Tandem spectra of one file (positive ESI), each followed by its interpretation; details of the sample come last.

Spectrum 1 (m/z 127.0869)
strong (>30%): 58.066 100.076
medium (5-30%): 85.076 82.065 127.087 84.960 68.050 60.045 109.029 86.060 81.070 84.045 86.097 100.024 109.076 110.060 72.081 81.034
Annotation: Ion C6H11N2O+, likely [M+H]+ of C6H10N2O; structure open. Estimated probability 0.81. tR 3 s.
Assigned peaks: 58.066 C3H8N+ (loss of C3H3NO); 60.045 C2H6NO+ (loss of C4H5N); 68.050 C4H6N+ (loss of C2H5NO); 72.081 C4H10N+ (loss of C2HNO); 81.034 C5H5O+ (loss of CH6N2); 82.065 C5H8N+ (loss of CH3NO); 84.045 C4H6NO+ (loss of C2H5N); 85.076 C4H9N2+ (loss of C2H2O); 86.060 C4H8NO+ (loss of C2H3N); 100.076 C5H10NO+ (loss of HCN); 109.076 C6H9N2+ (loss of H2O); 110.060 C6H8NO+ (loss of NH3); 127.087 C6H11N2O+ (precursor)

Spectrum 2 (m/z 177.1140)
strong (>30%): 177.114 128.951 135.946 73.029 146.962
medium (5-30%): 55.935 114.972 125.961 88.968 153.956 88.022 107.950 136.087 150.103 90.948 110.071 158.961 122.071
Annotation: Best ion formula, uncertain: C9H13N4+. This ion alone may not settle the call. Some main peaks are unassigned, so the spectrum may be mixed. tR 4 s.

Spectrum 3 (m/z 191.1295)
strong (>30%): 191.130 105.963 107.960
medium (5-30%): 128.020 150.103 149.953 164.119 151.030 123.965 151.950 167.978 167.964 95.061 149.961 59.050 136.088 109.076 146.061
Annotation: Neutral losses: HCN to 164.119. Low-mass fragments fit 164.119 C9H14N3+, 150.103 C8H12N3+, 136.088 C7H10N3+, 109.076 C6H9N2+, 95.061 C5H7N2+, 59.050 C3H7O+. tR 6 s.

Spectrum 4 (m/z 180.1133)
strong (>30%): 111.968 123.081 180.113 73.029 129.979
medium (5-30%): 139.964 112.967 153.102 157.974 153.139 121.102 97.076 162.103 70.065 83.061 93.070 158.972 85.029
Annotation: Best ion formula, uncertain: C9H14N3O+. The call may need more than this one scan. Some main peaks are unassigned, so the spectrum may be mixed. tR 11 s.

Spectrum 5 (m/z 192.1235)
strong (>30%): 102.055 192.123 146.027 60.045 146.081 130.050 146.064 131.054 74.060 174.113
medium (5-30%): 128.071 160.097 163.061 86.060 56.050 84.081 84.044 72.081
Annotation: Ion C8H18NO4+, likely [M+H]+ of C8H17NO4; structure open. Estimated probability 0.84. tR 19 s.
Candidates for C8H17NO4 [M+H]+, with the chance of each: CC(C)C(NC(C)C(O)O)C(=O)O, p=16%; something else, p=84%
Assigned peaks: 56.050 C3H6N+; 60.045 C2H6NO+; 72.081 C4H10N+; 74.060 C3H8NO+; 84.044 C4H6NO+; 84.081 C5H10N+; 86.060 C4H8NO+; 102.055 C4H8NO2+ (loss of C4H10O2); 128.071 C6H10NO2+ (loss of C2H8O2); 130.050 C5H8NO3+ (loss of C3H10O); 146.081 C6H12NO3+ (loss of C2H6O); 160.097 C7H14NO3+ (loss of CH4O); 174.113 C8H16NO3+ (loss of H2O); 192.123 C8H18NO4+ (precursor)

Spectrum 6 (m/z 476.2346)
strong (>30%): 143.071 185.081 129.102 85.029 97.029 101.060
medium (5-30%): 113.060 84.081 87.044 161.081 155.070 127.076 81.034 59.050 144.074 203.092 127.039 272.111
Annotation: Best ion formula, uncertain: C18H38NO13+. Estimated probability 0.81. tR 33 s.
Assigned peaks: 59.050 C3H7O+; 81.034 C5H5O+; 85.029 C4H5O2+; 87.044 C4H7O2+; 97.029 C5H5O2+; 101.060 C5H9O2+; 113.060 C6H9O2+; 127.039 C6H7O3+; 127.076 C7H11O2+; 143.071 C7H11O3+; 155.070 C8H11O3+; 161.081 C7H13O4+; 185.081 C9H13O4+; 203.092 C9H15O5+

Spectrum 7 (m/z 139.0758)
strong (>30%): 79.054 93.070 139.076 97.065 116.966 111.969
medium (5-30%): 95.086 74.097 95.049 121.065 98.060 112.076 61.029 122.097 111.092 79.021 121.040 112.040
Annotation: Neutral losses: C2H2O to 97.065, CO2 to 95.086, CH2O2 to 93.070, C2H4O2 to 79.054. Low-mass fragments fit 121.065 C8H9O+, 98.060 C5H8NO+, 97.065 C6H9O+, 95.086 C7H11+, 95.049 C6H7O+, 93.070 C7H9+, 79.054 C6H7+, 74.097 C4H12N+, 61.029 C2H5O2+. tR 36 s.

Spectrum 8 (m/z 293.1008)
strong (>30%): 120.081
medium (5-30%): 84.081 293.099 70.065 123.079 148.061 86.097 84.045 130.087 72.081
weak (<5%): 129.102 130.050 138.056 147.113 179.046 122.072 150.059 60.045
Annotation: Low-mass fragments fit 148.061 C5H10NO4+, 130.087 C6H12NO2+, 120.081 C8H10N+, 86.097 C5H12N+, 84.081 C5H10N+, 84.045 C4H6NO+, 72.081 C4H10N+, 70.065 C4H8N+. Often a marker: 120.081 (phenylalanine immonium); isomers are possible. tR 37 s.

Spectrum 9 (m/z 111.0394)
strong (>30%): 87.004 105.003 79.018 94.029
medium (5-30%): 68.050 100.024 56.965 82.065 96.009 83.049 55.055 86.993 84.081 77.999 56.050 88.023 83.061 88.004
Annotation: Unassigned. tR 78 s.

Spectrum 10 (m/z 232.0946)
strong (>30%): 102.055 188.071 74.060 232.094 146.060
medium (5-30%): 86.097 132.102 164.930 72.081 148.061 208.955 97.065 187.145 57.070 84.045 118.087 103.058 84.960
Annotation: Likely Tyrosine ethyl ester, CCOC(=O)C(N)Cc1ccc(O)cc1 (C11H15NO3, [M+Na]+). This ion alone may not settle the call. Estimated probability 0.75. tR 101 s.
Assigned peaks: 57.070 C4H9+; 72.081 C4H10N+; 74.060 C3H8NO+; 84.045 C4H6NO+; 86.097 C5H12N+; 97.065 C6H9O+; 102.055 C4H8NO2+ (*C(N)C(=O)OCC); 118.087 C5H12NO2+ (*CC(N)C(=O)OCC); 146.060 C9H8NO+ (loss of C2H7NaO2); 232.094 C11H15NNaO3+ (precursor)

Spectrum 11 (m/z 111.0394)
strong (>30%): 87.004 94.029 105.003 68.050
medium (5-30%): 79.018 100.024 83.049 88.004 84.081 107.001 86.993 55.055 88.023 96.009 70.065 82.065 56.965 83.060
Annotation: Unknown. tR 103 s.

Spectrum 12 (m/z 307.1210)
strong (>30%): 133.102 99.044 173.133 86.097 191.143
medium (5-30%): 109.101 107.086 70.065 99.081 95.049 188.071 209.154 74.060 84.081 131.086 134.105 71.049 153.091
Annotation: Low-mass fragments fit 173.133 C13H17+, 153.091 C9H13O2+, 133.102 C10H13+, 131.086 C10H11+, 109.101 C8H13+, 107.086 C8H11+, 99.081 C6H11O+, 99.044 C5H7O2+, 95.049 C6H7O+, 86.097 C5H12N+, 84.081 C5H10N+, 74.060 C3H8NO+, 71.049 C4H7O+, 70.065 C4H8N+. Often a marker: 86.097 (leucine or isoleucine immonium), 70.065 (proline immonium); isomers are possible. tR 126 s.

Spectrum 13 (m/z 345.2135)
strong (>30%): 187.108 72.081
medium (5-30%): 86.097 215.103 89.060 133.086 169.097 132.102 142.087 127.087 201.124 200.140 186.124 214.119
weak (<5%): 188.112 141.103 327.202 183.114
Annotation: Ion C15H29N4O5+, likely [M+H]+ of C15H28N4O5; structure open. Estimated probability 0.92. tR 136 s.
Candidates for C15H28N4O5 [M+H]+, with the chance of each: Val-Asn-Ile, CCC(C)C(NC(=O)C(CC(N)=O)NC(=O)C(N)C(C)C)C(=O)O, p=19%; Val-Asn-Leu, CC(C)CC(NC(=O)C(CC(N)=O)NC(=O)C(N)C(C)C)C(=O)O, p=5%; something else, p=76%
Assigned peaks: 72.081 C4H10N+; 86.097 C5H12N+; 89.060 C4H9O2+; 127.087 C6H11N2O+; 132.102 C6H14NO2+; 133.086 C6H13O3+; 141.103 C7H13N2O+; 142.087 C7H12NO2+; 169.097 C8H13N2O2+; 186.124 C8H16N3O2+; 187.108 C8H15N2O3+; 200.140 C9H18N3O2+; 201.124 C9H17N2O3+; 214.119 C9H16N3O3+; 215.103 C9H15N2O4+

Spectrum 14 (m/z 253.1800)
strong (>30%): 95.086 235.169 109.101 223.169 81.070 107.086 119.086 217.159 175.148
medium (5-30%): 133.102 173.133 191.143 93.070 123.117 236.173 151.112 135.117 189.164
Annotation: Neutral losses: H2O to 235.169, CH2O to 223.169, 2 H2O to 217.159, CH2O2 + H2O to 189.164. Low-mass fragments fit 151.112 C10H15O+, 135.117 C10H15+, 133.102 C10H13+, 123.117 C9H15+, 119.086 C9H11+, 109.101 C8H13+, 107.086 C8H11+, 95.086 C7H11+, 93.070 C7H9+, 81.070 C6H9+. tR 153 s.

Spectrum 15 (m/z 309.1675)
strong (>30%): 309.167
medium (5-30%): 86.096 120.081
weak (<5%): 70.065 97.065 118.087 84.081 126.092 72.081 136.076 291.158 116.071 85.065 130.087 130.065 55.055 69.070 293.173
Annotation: Neutral losses: H2O to 291.158. Low-mass fragments fit 136.076 C8H10NO+, 130.087 C6H12NO2+, 130.065 C9H8N+, 126.092 C7H12NO+, 120.081 C8H10N+, 118.087 C5H12NO2+, 116.071 C5H10NO2+, 97.065 C6H9O+, 86.096 C5H12N+, 85.065 C5H9O+, 84.081 C5H10N+, 72.081 C4H10N+, 70.065 C4H8N+, 69.070 C5H9+, 55.055 C4H7+. Often a marker: 136.076 (tyrosine immonium), 130.065 (indole methylene), 120.081 (phenylalanine immonium); isomers are possible. tR 157 s.

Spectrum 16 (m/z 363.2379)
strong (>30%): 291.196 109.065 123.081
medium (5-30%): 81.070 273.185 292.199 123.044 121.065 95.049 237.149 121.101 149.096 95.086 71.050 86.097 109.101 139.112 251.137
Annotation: Low-mass fragments fit 149.096 C10H13O+, 139.112 C9H15O+, 123.081 C8H11O+, 123.044 C7H7O2+, 121.101 C9H13+, 121.065 C8H9O+, 109.101 C8H13+, 109.065 C7H9O+, 95.086 C7H11+, 95.049 C6H7O+, 86.097 C5H12N+, 81.070 C6H9+, 71.050 C4H7O+. tR 172 s.

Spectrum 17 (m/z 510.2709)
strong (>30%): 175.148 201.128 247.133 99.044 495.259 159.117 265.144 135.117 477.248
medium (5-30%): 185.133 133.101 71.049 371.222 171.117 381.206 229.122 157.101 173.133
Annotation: Ranked ion formulas (unconfirmed): C26H40NO9+ (score 0.53, explains 100%). If right, neutral C26H36O9, [M+NH4]+. Assuming C26H40NO9+: fragments: 381.206 C24H29O4+, 371.222 C23H31O4+, 265.144 C15H21O4+, 247.133 C15H19O3+, 229.122 C15H17O2+, 201.128 C14H17O+, 185.133 C14H17+, 175.148 C13H19+, 173.133 C13H17+, 171.117 C13H15+, 159.117 C12H15+, 157.101 C12H13+, 135.117 C10H15+, 133.101 C10H13+, 99.044 C5H7O2+, 71.049 C4H7O+. tR 197 s.

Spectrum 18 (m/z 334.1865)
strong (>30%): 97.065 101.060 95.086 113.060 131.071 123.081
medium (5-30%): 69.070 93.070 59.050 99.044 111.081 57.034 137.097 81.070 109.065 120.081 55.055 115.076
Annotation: Ion C15H28NO7+, likely [M+NH4]+ of C15H24O7; structure open. Estimated probability 0.87. tR 215 s.
Assigned peaks: 55.055 C4H7+; 57.034 C3H5O+; 59.050 C3H7O+; 69.070 C5H9+; 81.070 C6H9+; 93.070 C7H9+; 95.086 C7H11+; 97.065 C6H9O+; 99.044 C5H7O2+; 101.060 C5H9O2+; 109.065 C7H9O+; 111.081 C7H11O+; 113.060 C6H9O2+; 115.076 C6H11O2+; 123.081 C8H11O+; 131.071 C6H11O3+; 137.097 C9H13O+

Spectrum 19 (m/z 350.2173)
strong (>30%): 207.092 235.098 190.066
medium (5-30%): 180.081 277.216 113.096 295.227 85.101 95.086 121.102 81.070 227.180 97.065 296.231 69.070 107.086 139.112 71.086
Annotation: Best ion formula, uncertain: C16H32NO7+. The call may need more than this one scan. Some main peaks are unassigned, so the spectrum may be mixed. tR 221 s.

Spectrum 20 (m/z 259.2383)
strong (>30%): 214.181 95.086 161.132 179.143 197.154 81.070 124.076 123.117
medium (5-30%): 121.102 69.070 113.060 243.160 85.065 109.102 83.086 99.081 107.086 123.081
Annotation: Best ion formula, uncertain: C14H31N2O2+. The call may need more than this one scan. Estimated probability 0.75. tR 224 s.
Assigned peaks: 69.070 C5H9+; 81.070 C6H9+; 83.086 C6H11+; 85.065 C5H9O+; 95.086 C7H11+; 99.081 C6H11O+; 107.086 C8H11+; 109.102 C8H13+; 113.060 C6H9O2+; 121.102 C9H13+; 123.081 C8H11O+; 123.117 C9H15+; 124.076 C7H10NO+; 214.181 C12H24NO2+ (loss of C2H7N)

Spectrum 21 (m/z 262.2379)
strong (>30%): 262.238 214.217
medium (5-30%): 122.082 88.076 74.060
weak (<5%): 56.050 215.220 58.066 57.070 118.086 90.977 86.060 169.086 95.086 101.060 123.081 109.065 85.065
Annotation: [M+H]+ of C14H31NO3; a weak lead is N,N-bis(2-hydroxyethyl)decan-1-amine oxide, CCCCCCCCCC[N+]([O-])(CCO)CCO or something close to it. Estimated probability 0.60. tR 225 s.
Candidates for C14H31NO3 [M+H]+, with the chance of each: N,N-bis(2-hydroxyethyl)decan-1-amine oxide, CCCCCCCCCC[N+]([O-])(CCO)CCO, p=60%; something else, p=40%
Assigned peaks: 56.050 C3H6N+; 57.070 C4H9+; 58.066 C3H8N+; 74.060 C3H8NO+; 85.065 C5H9O+; 86.060 C4H8NO+; 88.076 C4H10NO+; 95.086 C7H11+; 101.060 C5H9O2+; 109.065 C7H9O+; 118.086 C5H12NO2+; 122.082 C4H12NO3+; 123.081 C8H11O+; 214.217 C13H28NO+ (loss of CH4O2); 262.238 C14H32NO3+ (precursor)

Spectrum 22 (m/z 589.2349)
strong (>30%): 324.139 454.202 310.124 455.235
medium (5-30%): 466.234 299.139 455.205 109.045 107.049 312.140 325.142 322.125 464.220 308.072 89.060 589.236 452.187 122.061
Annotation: Low-mass fragments fit 122.061 C7H8NO+, 107.049 C7H7O+, 89.060 C4H9O2+. tR 226 s.

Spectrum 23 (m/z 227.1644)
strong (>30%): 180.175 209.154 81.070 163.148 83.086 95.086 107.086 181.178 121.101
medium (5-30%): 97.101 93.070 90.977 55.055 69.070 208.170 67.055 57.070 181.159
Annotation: The ion is C13H23O3+. Estimated probability 1.00. tR 227 s.
Assigned peaks: 55.055 C4H7+; 57.070 C4H9+; 67.055 C5H7+; 69.070 C5H9+; 81.070 C6H9+; 83.086 C6H11+; 93.070 C7H9+; 95.086 C7H11+; 97.101 C7H13+; 107.086 C8H11+; 121.101 C9H13+; 163.148 C12H19+ (loss of CH2O2 + H2O); 181.159 C12H21O+ (loss of CH2O2); 209.154 C13H21O2+ (loss of H2O)

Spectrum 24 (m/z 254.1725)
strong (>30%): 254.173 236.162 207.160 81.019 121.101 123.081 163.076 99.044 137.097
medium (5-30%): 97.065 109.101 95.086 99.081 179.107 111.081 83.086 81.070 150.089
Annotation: Ion C12H25NNaO3+, likely [M+Na]+ of C12H25NO3; structure open. This ion alone may not settle the call. Estimated probability 0.71. tR 230 s.
Assigned peaks: 81.070 C6H9+; 83.086 C6H11+; 95.086 C7H11+; 97.065 C6H9O+; 99.044 C5H7O2+; 99.081 C6H11O+; 109.101 C8H13+; 111.081 C7H11O+; 121.101 C9H13+; 123.081 C8H11O+; 137.097 C9H13O+; 150.089 C7H13NNaO+; 236.162 C12H23NNaO2+ (loss of H2O); 254.173 C12H25NNaO3+ (precursor)

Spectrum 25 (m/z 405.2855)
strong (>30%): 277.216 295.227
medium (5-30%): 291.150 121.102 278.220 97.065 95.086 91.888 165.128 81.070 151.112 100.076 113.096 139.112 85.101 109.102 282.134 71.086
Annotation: Best ion formula, uncertain: C21H41O7+. This ion alone may not settle the call. Estimated probability 0.53. tR 232 s.
Assigned peaks: 71.086 C5H11+; 81.070 C6H9+; 85.101 C6H13+; 95.086 C7H11+; 97.065 C6H9O+; 109.102 C8H13+; 113.096 C7H13O+; 121.102 C9H13+; 139.112 C9H15O+; 151.112 C10H15O+; 165.128 C11H17O+; 277.216 C18H29O2+; 295.227 C18H31O3+
